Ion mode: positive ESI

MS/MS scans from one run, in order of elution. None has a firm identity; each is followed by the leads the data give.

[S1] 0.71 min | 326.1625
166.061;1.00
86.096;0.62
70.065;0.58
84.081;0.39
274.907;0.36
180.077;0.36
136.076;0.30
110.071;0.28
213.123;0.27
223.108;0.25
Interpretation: Fragments with one fitting formula: 136.076 C8H10NO+, 110.071 C5H8N3+, 86.096 C5H12N+, 84.081 C5H10N+, 70.065 C4H8N+. Commonly read as 136.076 (tyrosine immonium), 110.071 (histidine immonium), 86.096 (leucine or isoleucine immonium), though other structures fit. Ranked ion formulas (unconfirmed): C16H25ClN3O2+ 0.26; C15H25N3O3P+ 0.11. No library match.

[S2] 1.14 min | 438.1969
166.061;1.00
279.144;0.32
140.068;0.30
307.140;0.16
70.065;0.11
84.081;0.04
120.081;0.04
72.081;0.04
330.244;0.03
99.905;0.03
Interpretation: The ion is C18H32NO11+. This scan alone may not settle the call.

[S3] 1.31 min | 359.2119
86.096;1.00 "C5H12N+"
359.212;0.50 "precursor"
70.066;0.42 "C4H8N+"
72.081;0.33 "C4H10N+"
166.061;0.25 "C7H8N3O2+"
169.133;0.24 "C9H17N2O+"
132.102;0.15 "C6H14NO2+"
84.081;0.12 "C5H10N+"
199.181;0.11 "C11H23N2O+"
129.102;0.10 "C6H13N2O+"
Interpretation: Ion formula probably C16H31N4O3S+.

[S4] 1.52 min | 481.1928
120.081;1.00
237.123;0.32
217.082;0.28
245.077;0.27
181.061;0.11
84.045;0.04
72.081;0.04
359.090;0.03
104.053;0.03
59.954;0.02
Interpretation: Fragments with one fitting formula: 120.081 C8H10N+. Commonly read as 120.081 (phenylalanine immonium), though other structures fit. Ranked ion formulas (unconfirmed): C21H29N4O9+ 0.22. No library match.

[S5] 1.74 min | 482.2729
110.071;1.00 "C5H8N3+"
255.145;0.46 "C11H19N4O3+"
482.273;0.15 "precursor"
209.139;0.10
432.727;0.10
200.139;0.09 "C9H18N3O2+"
365.193;0.08 "C16H25N6O4+"
378.893;0.07
86.097;0.07 "C5H12N+"
172.185;0.07
Interpretation: Ion formula probably C21H36N7O6+.

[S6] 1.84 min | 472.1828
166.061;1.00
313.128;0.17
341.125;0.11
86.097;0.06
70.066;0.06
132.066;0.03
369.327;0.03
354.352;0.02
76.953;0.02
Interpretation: Fragments with one fitting formula: 86.097 C5H12N+, 70.066 C4H8N+. No formula scored well. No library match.

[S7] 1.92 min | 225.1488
161.133;1.00 "C12H17+"
207.137;0.48
119.085;0.48 "C9H11+"
107.086;0.38 "C8H11+"
155.070;0.35 "C8H11O3+"
225.149;0.28 "precursor"
121.101;0.26 "C9H13+"
189.128;0.21 "C13H17O+"
184.970;0.12
179.144;0.11 "C12H19O+"
Interpretation: Likely formula C13H20O3 ([M+H]+, ion C13H21O3+).

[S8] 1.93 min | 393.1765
188.071;1.00 "C11H10NO2+"
205.097;0.43 "C11H13N2O2+"
116.071;0.41 "C5H10NO2+"
159.092;0.25 "C10H11N2+"
143.081;0.24 "C6H11N2O2+"
70.065;0.20 "C4H8N+"
86.097;0.18 "C5H12N+"
84.081;0.18 "C5H10N+"
149.024;0.18 "C8H5O3+"
161.092;0.17 "C6H13N2O3+"
Interpretation: [M+H]+ of C18H24N4O6; a weak lead is CC(O)C(N)C(=O)NC(CO)C(=O)NC(Cc1c[nH]c2ccccc12)C(=O)O or something close to it. Likely class: Carboxylic acids and derivatives.
Structure candidates for C18H24N4O6 [M+H]+, most likely first: CC(O)C(NC(=O)C(N)CO)C(=O)NC(Cc1c[nH]c2ccccc12)C(=O)O 0.28; CC(O)C(N)C(=O)NC(CO)C(=O)NC(Cc1c[nH]c2ccccc12)C(=O)O 0.13; CC(OC(=O)C(N)Cc1c[nH]c2ccccc12)C(N)C(=O)OCC(N)C(=O)O 0.04; none of these 0.55

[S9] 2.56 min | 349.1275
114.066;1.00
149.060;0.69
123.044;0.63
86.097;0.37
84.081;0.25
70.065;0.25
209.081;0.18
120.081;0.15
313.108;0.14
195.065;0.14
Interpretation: Losses from the precursor: 2 H2O to 313.108. Fragments with one fitting formula: 123.044 C7H7O2+, 120.081 C8H10N+, 114.066 C4H8N3O+, 86.097 C5H12N+, 84.081 C5H10N+, 70.065 C4H8N+. Commonly read as 120.081 (phenylalanine immonium), 86.097 (leucine or isoleucine immonium), 84.081 (lysine or pipecolate immonium), though other structures fit. No formula scored well. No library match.

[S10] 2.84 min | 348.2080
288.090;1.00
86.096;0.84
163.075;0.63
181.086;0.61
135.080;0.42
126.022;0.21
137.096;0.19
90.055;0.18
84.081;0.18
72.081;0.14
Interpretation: Fragments with one fitting formula: 137.096 C9H13O+, 135.080 C9H11O+, 90.055 C3H8NO2+, 86.096 C5H12N+, 84.081 C5H10N+, 72.081 C4H10N+. Commonly read as 86.096 (leucine or isoleucine immonium), 84.081 (lysine or pipecolate immonium), though other structures fit. No formula scored well. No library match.

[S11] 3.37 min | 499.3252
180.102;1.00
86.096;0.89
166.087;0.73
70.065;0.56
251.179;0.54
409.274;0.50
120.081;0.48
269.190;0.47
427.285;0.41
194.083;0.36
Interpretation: Fragments with one fitting formula: 120.081 C8H10N+, 86.096 C5H12N+, 70.065 C4H8N+. Commonly read as 120.081 (phenylalanine immonium), 86.096 (leucine or isoleucine immonium), 70.065 (proline immonium), though other structures fit. No formula scored well. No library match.

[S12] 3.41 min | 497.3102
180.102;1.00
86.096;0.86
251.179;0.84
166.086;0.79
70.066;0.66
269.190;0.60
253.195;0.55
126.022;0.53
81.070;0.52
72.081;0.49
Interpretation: Fragments with one fitting formula: 86.096 C5H12N+, 81.070 C6H9+, 72.081 C4H10N+, 70.066 C4H8N+. Commonly read as 86.096 (leucine or isoleucine immonium), 70.066 (proline immonium), though other structures fit. No formula scored well. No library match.

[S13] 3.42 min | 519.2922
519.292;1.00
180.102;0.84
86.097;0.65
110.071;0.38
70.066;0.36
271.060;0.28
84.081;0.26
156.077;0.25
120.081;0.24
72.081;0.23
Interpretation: Fragments with one fitting formula: 120.081 C8H10N+, 110.071 C5H8N3+, 86.097 C5H12N+, 84.081 C5H10N+, 72.081 C4H10N+, 70.066 C4H8N+. Commonly read as 120.081 (phenylalanine immonium), 110.071 (histidine immonium), 86.097 (leucine or isoleucine immonium), though other structures fit. Ranked ion formulas (unconfirmed): C25H39N6O6+ 0.12. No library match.

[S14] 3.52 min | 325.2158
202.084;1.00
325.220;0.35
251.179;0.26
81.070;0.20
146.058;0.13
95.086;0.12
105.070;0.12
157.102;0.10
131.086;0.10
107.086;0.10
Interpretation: Ion formula probably C22H29O2+.

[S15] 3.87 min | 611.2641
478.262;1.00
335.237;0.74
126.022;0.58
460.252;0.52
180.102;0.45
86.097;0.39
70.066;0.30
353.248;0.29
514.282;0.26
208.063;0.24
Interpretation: Fragments with one fitting formula: 86.097 C5H12N+, 70.066 C4H8N+. Commonly read as 86.097 (leucine or isoleucine immonium), 70.066 (proline immonium), though other structures fit. No formula scored well. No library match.

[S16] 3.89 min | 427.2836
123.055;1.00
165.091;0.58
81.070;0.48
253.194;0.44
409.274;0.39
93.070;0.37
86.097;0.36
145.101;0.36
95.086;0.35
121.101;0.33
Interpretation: Losses from the precursor: H2O to 409.274. Fragments with one fitting formula: 145.101 C11H13+, 123.055 C6H7N2O+, 121.101 C9H13+, 95.086 C7H11+, 93.070 C7H9+, 86.097 C5H12N+, 81.070 C6H9+. Commonly read as 86.097 (leucine or isoleucine immonium), though other structures fit. No formula scored well. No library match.

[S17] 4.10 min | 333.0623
333.063;1.00 "precursor"
164.053;0.13 "C9H10NS+"
81.070;0.10 "C6H9+"
180.102;0.09 "C10H14NO2+"
287.200;0.09
95.086;0.08 "C7H11+"
147.117;0.08
93.070;0.07 "C7H9+"
119.086;0.06 "C9H11+"
105.070;0.06 "C8H9+"
Interpretation: Tentatively Sulfadimethoxine, COc1cc(NS(=O)(=O)c2ccc(N)cc2)nc(OC)n1 (C12H14N4O4S, [M+Na]+). Likely class: Benzene and substituted derivatives. Another ion of the same compound would help confirm this.

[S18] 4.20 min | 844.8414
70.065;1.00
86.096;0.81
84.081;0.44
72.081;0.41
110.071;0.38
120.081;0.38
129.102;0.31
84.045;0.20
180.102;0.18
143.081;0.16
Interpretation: Fragments with one fitting formula: 143.081 C6H11N2O2+, 129.102 C6H13N2O+, 120.081 C8H10N+, 110.071 C5H8N3+, 86.096 C5H12N+, 84.081 C5H10N+, 84.045 C4H6NO+, 72.081 C4H10N+, 70.065 C4H8N+. Commonly read as 120.081 (phenylalanine immonium), 110.071 (histidine immonium), 86.096 (leucine or isoleucine immonium), though other structures fit. No formula scored well. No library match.

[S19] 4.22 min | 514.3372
425.269;1.00 "C27H37O4+"
443.279;0.82 "C27H39O5+"
253.195;0.78 "C19H25+"
180.102;0.51 "C10H14NO2+"
124.043;0.40
255.210;0.37 "C19H27+"
95.086;0.34 "C7H11+"
145.101;0.28 "C11H13+"
81.070;0.27 "C6H9+"
109.065;0.25 "C7H9O+"
Interpretation: Ion formula probably C27H48NO8+.

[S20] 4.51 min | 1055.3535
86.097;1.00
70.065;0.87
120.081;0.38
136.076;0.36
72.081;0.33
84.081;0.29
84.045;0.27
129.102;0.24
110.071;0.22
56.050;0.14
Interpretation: Fragments with one fitting formula: 136.076 C8H10NO+, 129.102 C6H13N2O+, 120.081 C8H10N+, 110.071 C5H8N3+, 86.097 C5H12N+, 84.081 C5H10N+, 84.045 C4H6NO+, 72.081 C4H10N+, 70.065 C4H8N+, 56.050 C3H6N+. Commonly read as 136.076 (tyrosine immonium), 120.081 (phenylalanine immonium), 110.071 (histidine immonium), though other structures fit. No formula scored well. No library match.

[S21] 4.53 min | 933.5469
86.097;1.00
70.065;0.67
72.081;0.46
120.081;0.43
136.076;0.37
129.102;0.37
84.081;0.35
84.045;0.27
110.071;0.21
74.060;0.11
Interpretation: Fragments with one fitting formula: 136.076 C8H10NO+, 129.102 C6H13N2O+, 120.081 C8H10N+, 110.071 C5H8N3+, 86.097 C5H12N+, 84.081 C5H10N+, 84.045 C4H6NO+, 74.060 C3H8NO+, 72.081 C4H10N+, 70.065 C4H8N+. Commonly read as 136.076 (tyrosine immonium), 120.081 (phenylalanine immonium), 110.071 (histidine immonium), though other structures fit. No formula scored well. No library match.

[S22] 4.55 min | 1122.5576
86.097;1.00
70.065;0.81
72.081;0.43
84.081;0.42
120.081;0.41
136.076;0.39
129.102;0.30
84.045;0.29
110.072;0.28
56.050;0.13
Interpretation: Fragments with one fitting formula: 136.076 C8H10NO+, 129.102 C6H13N2O+, 120.081 C8H10N+, 86.097 C5H12N+, 84.081 C5H10N+, 84.045 C4H6NO+, 72.081 C4H10N+, 70.065 C4H8N+, 56.050 C3H6N+. Commonly read as 136.076 (tyrosine immonium), 120.081 (phenylalanine immonium), 86.097 (leucine or isoleucine immonium), though other structures fit. No formula scored well. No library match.

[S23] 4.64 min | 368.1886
368.188;1.00 "precursor"
132.012;0.83 "C4H6NO2S+"
308.168;0.38 "C17H26NO2S+"
322.181;0.26
116.071;0.25 "C5H10NO2+"
81.070;0.21 "C6H9+"
79.054;0.20 "C6H7+"
119.086;0.19 "C9H11+"
95.086;0.18 "C7H11+"
93.070;0.18 "C7H9+"
Interpretation: Likely formula C19H29NO4S ([M+H]+, ion C19H30NO4S+).

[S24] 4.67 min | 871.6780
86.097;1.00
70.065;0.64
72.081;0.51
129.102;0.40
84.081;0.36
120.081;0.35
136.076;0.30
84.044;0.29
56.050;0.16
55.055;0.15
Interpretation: Fragments with one fitting formula: 136.076 C8H10NO+, 129.102 C6H13N2O+, 120.081 C8H10N+, 86.097 C5H12N+, 84.081 C5H10N+, 84.044 C4H6NO+, 72.081 C4H10N+, 70.065 C4H8N+, 56.050 C3H6N+, 55.055 C4H7+. Commonly read as 136.076 (tyrosine immonium), 120.081 (phenylalanine immonium), 86.097 (leucine or isoleucine immonium), though other structures fit. No formula scored well. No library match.

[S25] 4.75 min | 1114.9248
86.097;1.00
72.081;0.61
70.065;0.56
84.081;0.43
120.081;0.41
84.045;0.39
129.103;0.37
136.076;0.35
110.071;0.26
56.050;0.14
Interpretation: Fragments with one fitting formula: 129.103 C6H13N2O+, 120.081 C8H10N+, 110.071 C5H8N3+, 86.097 C5H12N+, 84.081 C5H10N+, 84.045 C4H6NO+, 72.081 C4H10N+, 70.065 C4H8N+, 56.050 C3H6N+. Commonly read as 120.081 (phenylalanine immonium), 110.071 (histidine immonium), 86.097 (leucine or isoleucine immonium), though other structures fit. No formula scored well. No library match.

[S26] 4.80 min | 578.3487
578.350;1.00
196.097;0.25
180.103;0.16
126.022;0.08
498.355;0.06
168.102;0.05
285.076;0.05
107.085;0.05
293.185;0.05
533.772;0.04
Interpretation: Fragments with one fitting formula: 107.085 C8H11+. No formula scored well. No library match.

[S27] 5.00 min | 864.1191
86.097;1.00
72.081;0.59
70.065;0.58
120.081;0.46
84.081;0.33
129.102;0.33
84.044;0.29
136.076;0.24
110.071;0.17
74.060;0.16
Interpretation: Fragments with one fitting formula: 136.076 C8H10NO+, 129.102 C6H13N2O+, 120.081 C8H10N+, 110.071 C5H8N3+, 86.097 C5H12N+, 84.081 C5H10N+, 84.044 C4H6NO+, 74.060 C3H8NO+, 72.081 C4H10N+, 70.065 C4H8N+. Commonly read as 136.076 (tyrosine immonium), 120.081 (phenylalanine immonium), 110.071 (histidine immonium), though other structures fit. No formula scored well. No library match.

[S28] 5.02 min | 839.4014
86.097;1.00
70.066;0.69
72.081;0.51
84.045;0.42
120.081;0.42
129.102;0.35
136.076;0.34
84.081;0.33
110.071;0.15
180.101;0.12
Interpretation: Fragments with one fitting formula: 136.076 C8H10NO+, 129.102 C6H13N2O+, 120.081 C8H10N+, 110.071 C5H8N3+, 86.097 C5H12N+, 84.081 C5H10N+, 84.045 C4H6NO+, 72.081 C4H10N+, 70.066 C4H8N+. Commonly read as 136.076 (tyrosine immonium), 120.081 (phenylalanine immonium), 86.097 (leucine or isoleucine immonium), though other structures fit. No formula scored well. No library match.

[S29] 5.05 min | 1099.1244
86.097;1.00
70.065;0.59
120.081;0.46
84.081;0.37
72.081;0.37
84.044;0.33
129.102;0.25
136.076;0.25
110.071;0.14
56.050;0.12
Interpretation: Fragments with one fitting formula: 136.076 C8H10NO+, 120.081 C8H10N+, 110.071 C5H8N3+, 86.097 C5H12N+, 84.081 C5H10N+, 84.044 C4H6NO+, 72.081 C4H10N+, 70.065 C4H8N+, 56.050 C3H6N+. Commonly read as 136.076 (tyrosine immonium), 120.081 (phenylalanine immonium), 86.097 (leucine or isoleucine immonium), though other structures fit. No formula scored well. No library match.

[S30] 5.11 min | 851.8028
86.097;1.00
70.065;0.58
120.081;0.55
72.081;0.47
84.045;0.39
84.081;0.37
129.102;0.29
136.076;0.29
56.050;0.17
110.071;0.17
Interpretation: Fragments with one fitting formula: 136.076 C8H10NO+, 129.102 C6H13N2O+, 120.081 C8H10N+, 110.071 C5H8N3+, 86.097 C5H12N+, 84.081 C5H10N+, 84.045 C4H6NO+, 72.081 C4H10N+, 70.065 C4H8N+, 56.050 C3H6N+. Commonly read as 136.076 (tyrosine immonium), 120.081 (phenylalanine immonium), 110.071 (histidine immonium), though other structures fit. No formula scored well. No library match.
